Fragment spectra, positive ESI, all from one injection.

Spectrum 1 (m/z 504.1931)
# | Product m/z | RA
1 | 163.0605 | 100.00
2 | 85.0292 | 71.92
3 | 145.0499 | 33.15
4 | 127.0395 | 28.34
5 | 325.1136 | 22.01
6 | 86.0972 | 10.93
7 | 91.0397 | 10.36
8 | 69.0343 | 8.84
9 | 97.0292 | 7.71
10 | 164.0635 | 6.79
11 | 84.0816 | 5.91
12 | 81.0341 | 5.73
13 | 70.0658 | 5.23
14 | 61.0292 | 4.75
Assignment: Tentative composition C18H34NO15+. (p = 0.79). Elutes at 1.2 min.
Peak formulas, by exact mass: 163.0605 C6H11O5+; 145.0499 C6H9O4+; 127.0395 C6H7O3+; 97.0292 C5H5O2+; 91.0397 C3H7O3+; 85.0292 C4H5O2+; 81.0341 C5H5O+; 69.0343 C4H5O+; 61.0292 C2H5O2+

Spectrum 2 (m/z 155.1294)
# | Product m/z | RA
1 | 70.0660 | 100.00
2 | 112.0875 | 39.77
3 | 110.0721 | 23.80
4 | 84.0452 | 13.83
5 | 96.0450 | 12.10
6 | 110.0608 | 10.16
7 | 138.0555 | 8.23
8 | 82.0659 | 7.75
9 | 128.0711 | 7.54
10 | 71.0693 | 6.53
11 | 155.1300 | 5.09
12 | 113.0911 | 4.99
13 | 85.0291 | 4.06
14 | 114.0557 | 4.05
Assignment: Likely formula C7H14N4 ([M+H]+, ion C7H15N4+). (p = 0.85). Elutes at 1.2 min.
Peak formulas, by exact mass: 155.1300 C7H15N4+ precursor; 112.0875 C5H10N3+ (loss of C2H5N); 110.0721 C5H8N3+ (loss of C2H7N); 82.0659 C5H8N+ (loss of C2H7N3); 70.0660 C4H8N+ (loss of C3H7N3)

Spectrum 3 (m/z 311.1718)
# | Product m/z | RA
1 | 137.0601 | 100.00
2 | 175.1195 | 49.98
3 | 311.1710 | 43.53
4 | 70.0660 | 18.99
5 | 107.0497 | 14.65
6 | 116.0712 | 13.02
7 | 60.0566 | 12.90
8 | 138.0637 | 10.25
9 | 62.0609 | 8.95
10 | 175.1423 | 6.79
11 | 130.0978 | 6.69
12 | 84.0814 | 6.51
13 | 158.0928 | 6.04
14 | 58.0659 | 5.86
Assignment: Likely formula C14H22N4O4 ([M+H]+, ion C14H23N4O4+). Likely class: Carboxylic acids and derivatives. (p = 0.84). Elutes at 1.2 min.
Structure candidates for C14H22N4O4 [M+H]+, most likely first: 33% COc1cc(CNC(CCCNC(=N)N)C(=O)O)ccc1O; 9% COc1cc(CNC(=N)NCCCC(N)C(=O)O)ccc1O; 58% not listed
Peak formulas, by exact mass: 311.1710 C14H23N4O4+ precursor; 175.1195 C6H15N4O2+ (loss of C8H8O2); 158.0928 C6H12N3O2+ (loss of C8H11NO2); 137.0601 C8H9O2+ (loss of C6H14N4O2); 130.0978 C5H12N3O+ (loss of C9H11NO3); 116.0712 C5H10NO2+ (loss of C9H13N3O2); 107.0497 C7H7O+; 84.0814 C5H10N+; 70.0660 C4H8N+; 62.0609 C2H8NO+; 58.0659 C3H8N+

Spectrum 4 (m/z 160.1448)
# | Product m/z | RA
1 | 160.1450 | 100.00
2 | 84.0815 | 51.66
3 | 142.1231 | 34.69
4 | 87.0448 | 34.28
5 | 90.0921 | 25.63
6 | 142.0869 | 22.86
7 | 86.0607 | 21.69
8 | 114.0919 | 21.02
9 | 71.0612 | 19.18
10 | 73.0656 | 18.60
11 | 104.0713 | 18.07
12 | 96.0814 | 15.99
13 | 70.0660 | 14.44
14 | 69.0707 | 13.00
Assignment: Likely formula C7H17N3O ([M+H]+, ion C7H18N3O+). (p = 0.78). Elutes at 1.2 min.
Structure candidates for C7H17N3O [M+H]+, most likely first: 14% 1-(4-hydroxybutyl)-2,3-dimethylguanidine, CN=C(NC)NCCCCO; 86% not listed
Peak formulas, by exact mass: 160.1450 C7H18N3O+ precursor; 114.0919 C6H12NO+ (loss of CH6N2); 96.0814 C6H10N+ (loss of CH8N2O); 90.0921 C4H12NO+ (loss of C3H6N2); 86.0607 C4H8NO+ (loss of C3H10N2); 84.0815 C5H10N+ (loss of C2H8N2O); 73.0656 C4H9O+ (loss of C3H9N3); 71.0612 C3H7N2+ (loss of C4H11NO); 70.0660 C4H8N+ (loss of C3H10N2O); 69.0707 C5H9+ (loss of C2H9N3O)

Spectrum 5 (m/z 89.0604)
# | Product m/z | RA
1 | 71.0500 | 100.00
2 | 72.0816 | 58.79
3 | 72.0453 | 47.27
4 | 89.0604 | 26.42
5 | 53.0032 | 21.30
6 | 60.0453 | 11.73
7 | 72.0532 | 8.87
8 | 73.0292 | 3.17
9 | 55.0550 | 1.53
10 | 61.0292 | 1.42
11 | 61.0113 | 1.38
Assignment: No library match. Formula: undetermined. Precursor loses H2O to 71.0500. By mass alone: 71.0500 C4H7O+. Elutes at 1.2 min.

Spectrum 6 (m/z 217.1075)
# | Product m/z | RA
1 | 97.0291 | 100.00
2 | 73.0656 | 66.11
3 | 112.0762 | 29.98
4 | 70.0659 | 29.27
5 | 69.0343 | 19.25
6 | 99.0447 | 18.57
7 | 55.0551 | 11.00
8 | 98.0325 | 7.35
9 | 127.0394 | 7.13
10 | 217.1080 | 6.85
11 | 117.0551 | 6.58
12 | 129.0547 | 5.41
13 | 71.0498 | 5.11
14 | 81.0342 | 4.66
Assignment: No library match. Formula: undetermined. Precursor loses C6H10O5 to 55.0551. By mass alone: 127.0394 C6H7O3+, 117.0551 C5H9O3+, 112.0762 C6H10NO+, 99.0447 C5H7O2+, 97.0291 C5H5O2+, 73.0656 C4H9O+, 71.0498 C4H7O+, 70.0659 C4H8N+, 69.0343 C4H5O+. Possible markers: 70.0659 (proline immonium). Elutes at 1.2 min.

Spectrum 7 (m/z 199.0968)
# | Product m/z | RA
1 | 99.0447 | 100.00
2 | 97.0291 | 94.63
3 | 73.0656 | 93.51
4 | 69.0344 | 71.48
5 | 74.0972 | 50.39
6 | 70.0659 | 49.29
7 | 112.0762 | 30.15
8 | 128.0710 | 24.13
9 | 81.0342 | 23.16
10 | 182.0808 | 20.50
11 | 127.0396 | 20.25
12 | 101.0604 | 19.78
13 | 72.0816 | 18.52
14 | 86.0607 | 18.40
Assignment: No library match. Formula: undetermined. By mass alone: 128.0710 C6H10NO2+, 127.0396 C6H7O3+, 101.0604 C5H9O2+, 99.0447 C5H7O2+, 97.0291 C5H5O2+, 81.0342 C5H5O+, 73.0656 C4H9O+, 70.0659 C4H8N+, 69.0344 C4H5O+. Possible markers: 70.0659 (proline immonium). Elutes at 1.2 min.

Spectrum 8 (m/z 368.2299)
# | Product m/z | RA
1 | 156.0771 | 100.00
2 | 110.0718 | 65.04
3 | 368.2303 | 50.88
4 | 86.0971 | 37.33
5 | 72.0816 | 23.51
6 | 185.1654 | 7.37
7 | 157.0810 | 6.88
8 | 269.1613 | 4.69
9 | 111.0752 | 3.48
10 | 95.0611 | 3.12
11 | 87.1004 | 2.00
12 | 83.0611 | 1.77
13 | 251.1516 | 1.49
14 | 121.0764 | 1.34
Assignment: Likely formula C17H29N5O4 ([M+H]+, ion C17H30N5O4+). Likely class: Polypeptides. (p = 0.98). Elutes at 1.3 min.
Structure candidates for C17H29N5O4 [M+H]+, most likely first: 30% CCC(C)C(N)C(=O)NC(C(=O)NC(Cc1cnc[nH]1)C(=O)O)C(C)C; 3% CC(C)CC(N)C(=O)NC(C(=O)NC(Cc1cnc[nH]1)C(=O)O)C(C)C; 67% not listed
Peak formulas, by exact mass: 368.2303 C17H30N5O4+ precursor; 269.1613 C12H21N4O3+ (loss of C5H9NO); 185.1654 C10H21N2O+ (loss of C7H9N3O3); 156.0771 C6H10N3O2+; 110.0718 C5H8N3+; 86.0971 C5H12N+; 72.0816 C4H10N+

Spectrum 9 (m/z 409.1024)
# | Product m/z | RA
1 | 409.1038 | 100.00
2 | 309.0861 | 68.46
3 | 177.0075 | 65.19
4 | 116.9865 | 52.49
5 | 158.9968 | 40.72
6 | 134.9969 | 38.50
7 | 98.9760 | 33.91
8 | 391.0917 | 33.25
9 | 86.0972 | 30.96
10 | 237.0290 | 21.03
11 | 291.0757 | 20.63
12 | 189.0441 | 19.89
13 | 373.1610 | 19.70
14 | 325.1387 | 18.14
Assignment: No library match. Formula: undetermined. By mass alone: 86.0972 C5H12N+. Possible markers: 86.0972 (leucine or isoleucine immonium). Elutes at 1.3 min.

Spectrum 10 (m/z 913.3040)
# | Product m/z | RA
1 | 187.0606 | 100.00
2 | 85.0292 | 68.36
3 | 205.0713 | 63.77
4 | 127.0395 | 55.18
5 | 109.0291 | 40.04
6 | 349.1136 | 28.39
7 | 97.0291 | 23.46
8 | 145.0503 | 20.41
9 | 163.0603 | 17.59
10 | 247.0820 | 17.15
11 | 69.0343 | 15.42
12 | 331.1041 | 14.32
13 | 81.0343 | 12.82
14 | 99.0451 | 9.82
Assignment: Likely formula C34H56O28 ([M+H]+, ion C34H57O28+). Likely class: Organooxygen compounds. (p = 0.82). Elutes at 1.3 min.
Peak formulas, by exact mass: 331.1041 C14H19O9+; 247.0820 C10H15O7+; 205.0713 C8H13O6+; 187.0606 C8H11O5+; 163.0603 C6H11O5+; 145.0503 C6H9O4+; 127.0395 C6H7O3+; 109.0291 C6H5O2+; 99.0451 C5H7O2+; 97.0291 C5H5O2+; 85.0292 C4H5O2+; 81.0343 C5H5O+; 69.0343 C4H5O+

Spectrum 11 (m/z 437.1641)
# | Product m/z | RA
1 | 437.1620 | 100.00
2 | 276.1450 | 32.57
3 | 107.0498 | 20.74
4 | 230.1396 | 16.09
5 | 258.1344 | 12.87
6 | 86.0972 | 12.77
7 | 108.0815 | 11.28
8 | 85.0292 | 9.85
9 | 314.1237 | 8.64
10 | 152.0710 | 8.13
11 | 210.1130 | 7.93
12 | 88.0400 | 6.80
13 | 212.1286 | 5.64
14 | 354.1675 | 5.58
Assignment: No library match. Formula: undetermined. By mass alone: 152.0710 C8H10NO2+, 108.0815 C7H10N+, 107.0498 C7H7O+, 88.0400 C3H6NO2+, 86.0972 C5H12N+, 85.0292 C4H5O2+. Possible markers: 86.0972 (leucine or isoleucine immonium). Elutes at 1.3 min.

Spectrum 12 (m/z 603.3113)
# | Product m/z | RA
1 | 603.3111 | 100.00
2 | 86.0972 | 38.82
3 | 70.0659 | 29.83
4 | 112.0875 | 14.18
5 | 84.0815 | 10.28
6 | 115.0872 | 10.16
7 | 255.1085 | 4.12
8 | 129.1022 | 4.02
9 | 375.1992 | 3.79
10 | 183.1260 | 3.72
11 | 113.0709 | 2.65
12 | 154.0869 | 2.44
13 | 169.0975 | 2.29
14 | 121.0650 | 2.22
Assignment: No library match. Formula: undetermined. By mass alone: 154.0869 C8H12NO2+, 121.0650 C8H9O+, 115.0872 C5H11N2O+, 112.0875 C5H10N3+, 86.0972 C5H12N+, 84.0815 C5H10N+, 70.0659 C4H8N+. Possible markers: 86.0972 (leucine or isoleucine immonium), 84.0815 (lysine or pipecolate immonium), 70.0659 (proline immonium). Elutes at 1.3 min.

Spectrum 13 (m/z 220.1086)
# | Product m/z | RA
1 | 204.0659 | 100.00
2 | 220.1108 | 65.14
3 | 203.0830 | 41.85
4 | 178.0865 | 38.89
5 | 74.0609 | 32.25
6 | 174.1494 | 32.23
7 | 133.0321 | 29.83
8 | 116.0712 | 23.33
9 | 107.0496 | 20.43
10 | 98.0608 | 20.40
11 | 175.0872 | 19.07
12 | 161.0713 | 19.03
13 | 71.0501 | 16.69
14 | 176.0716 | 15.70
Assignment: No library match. Formula: undetermined. Precursor loses NH3 to 203.0830, CH3NO to 175.0872. By mass alone: 161.0713 C9H9N2O+, 116.0712 C5H10NO2+, 107.0496 C7H7O+, 98.0608 C5H8NO+, 74.0609 C3H8NO+. Elutes at 1.3 min.

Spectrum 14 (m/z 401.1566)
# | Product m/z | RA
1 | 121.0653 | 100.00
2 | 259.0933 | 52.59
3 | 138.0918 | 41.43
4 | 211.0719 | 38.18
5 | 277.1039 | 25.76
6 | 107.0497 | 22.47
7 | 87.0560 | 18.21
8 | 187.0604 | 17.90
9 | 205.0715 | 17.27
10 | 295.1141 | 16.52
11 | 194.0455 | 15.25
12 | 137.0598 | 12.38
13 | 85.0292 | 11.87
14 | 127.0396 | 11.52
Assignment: Tentative composition C17H25N2O9+. (p = 0.65). Elutes at 1.3 min.
Peak formulas, by exact mass: 277.1039 C10H17N2O7+ (loss of C7H8O2); 259.0933 C10H15N2O6+ (loss of C7H10O3); 211.0719 C9H11N2O4+ (loss of C8H14O5); 205.0715 C8H13O6+ (loss of C9H12N2O3); 194.0455 C9H8NO4+; 187.0604 C8H11O5+; 138.0918 C8H12NO+; 137.0598 C8H9O2+; 127.0396 C6H7O3+; 121.0653 C8H9O+; 107.0497 C7H7O+; 87.0560 C3H7N2O+; 85.0292 C4H5O2+

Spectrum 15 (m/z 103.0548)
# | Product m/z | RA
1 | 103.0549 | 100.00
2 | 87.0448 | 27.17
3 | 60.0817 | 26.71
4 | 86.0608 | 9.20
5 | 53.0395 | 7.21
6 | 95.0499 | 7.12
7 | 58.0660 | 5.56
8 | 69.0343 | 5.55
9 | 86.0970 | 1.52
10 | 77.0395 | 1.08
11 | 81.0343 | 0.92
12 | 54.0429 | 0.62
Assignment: Tentative composition C8H7+. Another ion of the same compound would help confirm this. Elutes at 1.3 min.

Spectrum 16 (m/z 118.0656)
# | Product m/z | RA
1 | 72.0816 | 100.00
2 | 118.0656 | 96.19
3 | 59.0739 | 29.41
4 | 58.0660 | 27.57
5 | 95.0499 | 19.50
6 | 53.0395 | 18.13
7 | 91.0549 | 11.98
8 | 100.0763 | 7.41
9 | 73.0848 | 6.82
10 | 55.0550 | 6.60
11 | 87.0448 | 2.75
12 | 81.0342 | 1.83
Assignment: Ion formula C8H8N+; adduct and structure open. Elutes at 1.4 min.

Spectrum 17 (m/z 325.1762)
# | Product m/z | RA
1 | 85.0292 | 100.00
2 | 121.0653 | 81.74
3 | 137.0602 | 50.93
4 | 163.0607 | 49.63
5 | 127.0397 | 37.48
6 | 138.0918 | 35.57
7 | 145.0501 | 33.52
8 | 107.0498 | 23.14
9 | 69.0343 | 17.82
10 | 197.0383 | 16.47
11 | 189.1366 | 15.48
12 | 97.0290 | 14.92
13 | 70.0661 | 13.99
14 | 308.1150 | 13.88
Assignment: Tentative composition C16H25N2O5+. The call may need more than this one scan. (p = 0.68). Elutes at 1.4 min.
Peak formulas, by exact mass: 163.0607 C6H11O5+ (loss of C10H14N2); 145.0501 C6H9O4+ (loss of C10H16N2O); 138.0918 C8H12NO+ (loss of C8H13NO4); 137.0602 C8H9O2+ (loss of C8H16N2O3); 127.0397 C6H7O3+ (loss of C10H18N2O2); 121.0653 C8H9O+; 107.0498 C7H7O+; 97.0290 C5H5O2+; 85.0292 C4H5O2+; 70.0661 C4H8N+; 69.0343 C4H5O+

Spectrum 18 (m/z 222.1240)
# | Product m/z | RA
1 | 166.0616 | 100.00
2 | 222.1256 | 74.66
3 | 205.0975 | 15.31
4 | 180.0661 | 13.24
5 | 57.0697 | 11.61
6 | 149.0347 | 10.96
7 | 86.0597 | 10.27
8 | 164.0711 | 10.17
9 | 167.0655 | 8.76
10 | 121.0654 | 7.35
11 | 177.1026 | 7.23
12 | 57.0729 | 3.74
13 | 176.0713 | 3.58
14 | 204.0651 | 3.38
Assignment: Tentative composition C11H16N3O2+. (p = 0.87). Elutes at 1.4 min.
Peak formulas, by exact mass: 222.1256 C11H16N3O2+ precursor; 205.0975 C11H13N2O2+ (loss of NH3); 177.1026 C10H13N2O+ (loss of CH3NO); 166.0616 C7H8N3O2+ (loss of C4H8); 164.0711 C9H10NO2+ (loss of C2H6N2); 149.0347 C7H5N2O2+ (loss of C4H11N); 121.0654 C8H9O+ (loss of C3H7N3O); 86.0597 C4H8NO+ (loss of C7H8N2O); 57.0697 C4H9+ (loss of C7H7N3O2)

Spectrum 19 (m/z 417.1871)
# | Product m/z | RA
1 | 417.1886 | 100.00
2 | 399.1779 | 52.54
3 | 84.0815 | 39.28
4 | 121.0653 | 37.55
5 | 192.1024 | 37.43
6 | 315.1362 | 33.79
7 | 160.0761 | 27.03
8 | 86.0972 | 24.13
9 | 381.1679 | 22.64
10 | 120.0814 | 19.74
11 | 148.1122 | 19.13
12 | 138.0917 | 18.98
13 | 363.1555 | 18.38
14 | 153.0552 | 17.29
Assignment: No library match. Tentative formulas, best first: C18H29N2O9+ (83% of fragment height). If right, neutral C18H28N2O9, [M+H]+. Assuming C18H29N2O9+: assigned ions: 399.1779 C18H27N2O8+, 381.1679 C18H25N2O7+, 315.1362 C17H19N2O4+, 192.1024 C11H14NO2+, 160.0761 C10H10NO+, 153.0552 C8H9O3+, 148.1122 C10H14N+, 138.0917 C8H12NO+, 121.0653 C8H9O+, 120.0814 C8H10N+, 86.0972 C5H12N+, 84.0815 C5H10N+. Precursor loses H2O to 399.1779, 2 H2O to 381.1679, 3 H2O to 363.1555. Elutes at 1.4 min.

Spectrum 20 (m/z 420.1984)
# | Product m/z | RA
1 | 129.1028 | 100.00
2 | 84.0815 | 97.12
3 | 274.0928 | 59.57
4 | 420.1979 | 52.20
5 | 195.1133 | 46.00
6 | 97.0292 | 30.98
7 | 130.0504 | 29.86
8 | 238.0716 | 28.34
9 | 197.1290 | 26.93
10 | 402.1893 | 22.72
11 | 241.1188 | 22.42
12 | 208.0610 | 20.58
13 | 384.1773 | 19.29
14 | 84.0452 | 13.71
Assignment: Tentative composition C17H30N3O9+. Likely class: Carboxylic acids and derivatives. (p = 0.79). Elutes at 1.4 min.
Peak formulas, by exact mass: 420.1979 C17H30N3O9+ precursor; 402.1893 C17H28N3O8+ (loss of H2O); 274.0928 C11H16NO7+ (loss of C6H14N2O2); 241.1188 C11H17N2O4+ (loss of C6H13NO5); 208.0610 C10H10NO4+; 197.1290 C10H17N2O2+; 195.1133 C10H15N2O2+; 130.0504 C5H8NO3+; 129.1028 C6H13N2O+; 97.0292 C5H5O2+; 84.0815 C5H10N+; 84.0452 C4H6NO+

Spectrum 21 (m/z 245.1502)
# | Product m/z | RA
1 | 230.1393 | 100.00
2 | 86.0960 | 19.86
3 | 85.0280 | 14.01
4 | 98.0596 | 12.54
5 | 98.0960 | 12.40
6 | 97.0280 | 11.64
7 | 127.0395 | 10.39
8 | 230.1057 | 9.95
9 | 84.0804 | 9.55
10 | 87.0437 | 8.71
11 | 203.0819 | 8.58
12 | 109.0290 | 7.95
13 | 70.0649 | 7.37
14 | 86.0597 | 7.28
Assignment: Ion formula C11H21N2O4+; adduct and structure open. This scan alone may not settle the call. Elutes at 1.4 min.

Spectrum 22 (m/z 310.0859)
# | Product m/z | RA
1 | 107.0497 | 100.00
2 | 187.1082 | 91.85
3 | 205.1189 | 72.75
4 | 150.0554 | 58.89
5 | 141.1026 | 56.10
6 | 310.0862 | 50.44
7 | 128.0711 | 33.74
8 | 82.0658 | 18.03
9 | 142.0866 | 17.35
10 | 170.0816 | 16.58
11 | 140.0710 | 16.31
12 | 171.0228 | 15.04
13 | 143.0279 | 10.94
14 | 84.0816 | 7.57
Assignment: Likely formula C13H15N3O4S ([M+H]+, ion C13H16N3O4S+). This scan alone may not settle the call. (p = 0.78). Elutes at 1.4 min.
Peak formulas, by exact mass: 310.0862 C13H16N3O4S+ precursor; 171.0228 C6H7N2O2S+ (loss of C7H9NO2); 170.0816 C8H12NO3+ (loss of C5H4N2OS); 150.0554 C8H8NO2+ (loss of C5H8N2O2S); 143.0279 C5H7N2OS+ (loss of C8H9NO3); 142.0866 C7H12NO2+ (loss of C6H4N2O2S); 141.1026 C7H13N2O+ (loss of C6H3NO3S); 140.0710 C7H10NO2+ (loss of C6H6N2O2S); 128.0711 C6H10NO2+ (loss of C7H6N2O2S); 107.0497 C7H7O+; 84.0816 C5H10N+; 82.0658 C5H8N+

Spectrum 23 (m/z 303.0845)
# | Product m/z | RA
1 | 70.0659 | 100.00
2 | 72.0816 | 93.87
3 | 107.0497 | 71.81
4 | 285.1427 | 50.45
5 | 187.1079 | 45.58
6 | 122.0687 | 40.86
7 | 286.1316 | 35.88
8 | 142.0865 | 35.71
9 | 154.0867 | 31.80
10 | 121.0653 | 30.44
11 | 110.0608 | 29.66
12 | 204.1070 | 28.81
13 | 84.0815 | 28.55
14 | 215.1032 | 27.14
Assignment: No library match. Formula: undetermined. By mass alone: 154.0867 C8H12NO2+, 142.0865 C7H12NO2+, 121.0653 C8H9O+, 110.0608 C6H8NO+, 107.0497 C7H7O+, 84.0815 C5H10N+, 72.0816 C4H10N+, 70.0659 C4H8N+. Possible markers: 84.0815 (lysine or pipecolate immonium), 70.0659 (proline immonium). Elutes at 1.4 min.

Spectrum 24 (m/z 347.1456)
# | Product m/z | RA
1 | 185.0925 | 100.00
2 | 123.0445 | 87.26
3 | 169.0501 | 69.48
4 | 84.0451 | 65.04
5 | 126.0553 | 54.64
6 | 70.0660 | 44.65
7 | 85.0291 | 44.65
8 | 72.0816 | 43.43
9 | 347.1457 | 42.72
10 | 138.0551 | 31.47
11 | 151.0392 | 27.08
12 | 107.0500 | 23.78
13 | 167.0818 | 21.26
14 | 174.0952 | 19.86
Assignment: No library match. Formula: undetermined. Precursor loses C6H10O5 to 185.0925, C6H12O6 to 167.0818. By mass alone: 126.0553 C6H8NO2+, 123.0445 C7H7O2+, 107.0500 C7H7O+, 85.0291 C4H5O2+, 84.0451 C4H6NO+, 72.0816 C4H10N+, 70.0660 C4H8N+. Possible markers: 84.0451 (glutamate or glutamine fragment), 70.0660 (proline immonium). Elutes at 1.4 min.

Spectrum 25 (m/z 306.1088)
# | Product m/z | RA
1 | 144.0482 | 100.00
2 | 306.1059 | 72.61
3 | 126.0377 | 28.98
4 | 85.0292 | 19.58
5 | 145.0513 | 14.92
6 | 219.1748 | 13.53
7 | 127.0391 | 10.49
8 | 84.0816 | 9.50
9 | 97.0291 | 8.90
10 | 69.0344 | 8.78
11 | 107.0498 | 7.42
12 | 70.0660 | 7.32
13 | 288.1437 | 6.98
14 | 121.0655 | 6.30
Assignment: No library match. Formula: undetermined. By mass alone: 121.0655 C8H9O+, 107.0498 C7H7O+, 97.0291 C5H5O2+, 85.0292 C4H5O2+, 84.0816 C5H10N+, 70.0660 C4H8N+, 69.0344 C4H5O+. Elutes at 1.4 min.

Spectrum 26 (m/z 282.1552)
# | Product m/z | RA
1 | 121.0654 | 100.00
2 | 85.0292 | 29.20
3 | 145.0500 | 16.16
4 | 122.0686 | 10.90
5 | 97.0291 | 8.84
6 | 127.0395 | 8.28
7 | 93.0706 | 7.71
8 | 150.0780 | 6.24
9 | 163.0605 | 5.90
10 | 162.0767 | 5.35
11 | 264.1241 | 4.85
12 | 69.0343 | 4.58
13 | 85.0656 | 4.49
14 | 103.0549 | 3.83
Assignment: Likely formula C11H20O7 ([M+NH4]+, ion C11H24NO7+). (p = 0.86). Elutes at 1.4 min.
Structure candidates for C11H20O7 [M+NH4]+, most likely first: 6% CC(C)CC(=O)OC1OC(CO)C(O)C(O)C1O; 6% CC(=CCOC1OC(CO)C(O)C(O)C1O)CO; 88% not listed
Peak formulas, by exact mass: 163.0605 C6H11O5+ (loss of C5H13NO2); 162.0767 C6H12NO4+ (loss of C5H12O3); 145.0500 C6H9O4+ (loss of C5H15NO3); 127.0395 C6H7O3+ (loss of C5H17NO4); 121.0654 C8H9O+ (loss of C3H15NO6); 97.0291 C5H5O2+ (loss of C6H19NO5); 93.0706 C7H9+ (loss of C4H15NO7); 85.0656 C5H9O+ (loss of C6H15NO6); 85.0292 C4H5O2+ (loss of C7H19NO5); 69.0343 C4H5O+

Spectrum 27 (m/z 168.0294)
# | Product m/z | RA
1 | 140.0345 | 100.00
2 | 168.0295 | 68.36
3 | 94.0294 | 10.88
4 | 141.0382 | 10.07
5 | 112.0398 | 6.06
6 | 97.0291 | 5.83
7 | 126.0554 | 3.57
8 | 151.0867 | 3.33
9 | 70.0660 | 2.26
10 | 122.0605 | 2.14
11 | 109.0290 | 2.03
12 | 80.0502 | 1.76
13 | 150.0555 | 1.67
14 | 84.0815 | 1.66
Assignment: [M+H]+ of C7H5NO4; best candidate, uncertain: 2,6-Pyridinedicarboxylic acid, O=C(O)c1cccc(C(=O)O)n1. Likely class: Pyridines and derivatives. (p = 0.51). Elutes at 1.4 min.
Structure candidates for C7H5NO4 [M+H]+, most likely first: 51% 2,6-Pyridinedicarboxylic acid, O=C(O)c1cccc(C(=O)O)n1; 5% 6-formyl-5-hydroxypyridine-2-carboxylic acid, O=Cc1nc(C(=O)O)ccc1O; 3% 6-formyl-4-oxo-1H-pyridine-2-carboxylic acid, O=Cc1cc(=O)cc(C(=O)O)[nH]1; 41% not listed
Peak formulas, by exact mass: 168.0295 C7H6NO4+ precursor; 140.0345 C6H6NO3+ (loss of CO); 112.0398 C5H6NO2+ (loss of C2O2); 97.0291 C5H5O2+ (loss of C2HNO2); 94.0294 C5H4NO+ (loss of C2H2O3)

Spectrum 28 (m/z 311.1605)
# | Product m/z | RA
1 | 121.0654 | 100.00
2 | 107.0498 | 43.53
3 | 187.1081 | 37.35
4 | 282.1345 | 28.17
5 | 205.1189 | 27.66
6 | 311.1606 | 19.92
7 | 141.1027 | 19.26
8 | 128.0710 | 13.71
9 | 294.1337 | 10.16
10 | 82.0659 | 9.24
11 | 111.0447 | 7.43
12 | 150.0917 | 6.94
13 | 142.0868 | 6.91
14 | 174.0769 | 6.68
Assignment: Likely formula C15H22N2O5 ([M+H]+, ion C15H23N2O5+). (p = 0.89). Elutes at 1.5 min.
Peak formulas, by exact mass: 311.1606 C15H23N2O5+ precursor; 282.1345 C14H20NO5+ (loss of CH3N); 205.1189 C8H17N2O4+ (loss of C7H6O); 187.1081 C8H15N2O3+ (loss of C7H8O2); 174.0769 C7H12NO4+ (loss of C8H11NO); 150.0917 C9H12NO+ (loss of C6H11NO4); 142.0868 C7H12NO2+ (loss of C8H11NO3); 141.1027 C7H13N2O+ (loss of C8H10O4); 128.0710 C6H10NO2+ (loss of C9H13NO3); 121.0654 C8H9O+ (loss of C7H14N2O4); 111.0447 C6H7O2+; 107.0498 C7H7O+; 82.0659 C5H8N+

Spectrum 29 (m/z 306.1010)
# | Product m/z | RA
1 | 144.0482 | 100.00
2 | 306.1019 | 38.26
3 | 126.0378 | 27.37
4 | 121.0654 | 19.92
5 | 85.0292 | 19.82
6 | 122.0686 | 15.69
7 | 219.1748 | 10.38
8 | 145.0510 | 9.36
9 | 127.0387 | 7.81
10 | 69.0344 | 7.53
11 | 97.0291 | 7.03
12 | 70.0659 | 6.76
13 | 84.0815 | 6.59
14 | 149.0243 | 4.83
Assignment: Likely formula C12H19NO6S ([M+H]+, ion C12H20NO6S+). (p = 0.85). Elutes at 1.5 min.
Structure candidates for C12H19NO6S [M+H]+, most likely first: 19% Cc1ncsc1CCOC1OC(CO)C(O)C(O)C1O (in silico); 81% not listed
Peak formulas, by exact mass: 306.1019 C12H20NO6S+ precursor; 149.0243 C8H5O3+ (loss of C4H15NO3S); 144.0482 C6H10NOS+ (loss of C6H10O5); 126.0378 C6H8NS+ (loss of C6H12O6); 121.0654 C8H9O+ (loss of C4H11NO5S); 97.0291 C5H5O2+; 85.0292 C4H5O2+; 84.0815 C5H10N+; 70.0659 C4H8N+; 69.0344 C4H5O+

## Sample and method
Source: Cyrtopodium glutiniferum
Instrument: Q Exactive Plus
Preparation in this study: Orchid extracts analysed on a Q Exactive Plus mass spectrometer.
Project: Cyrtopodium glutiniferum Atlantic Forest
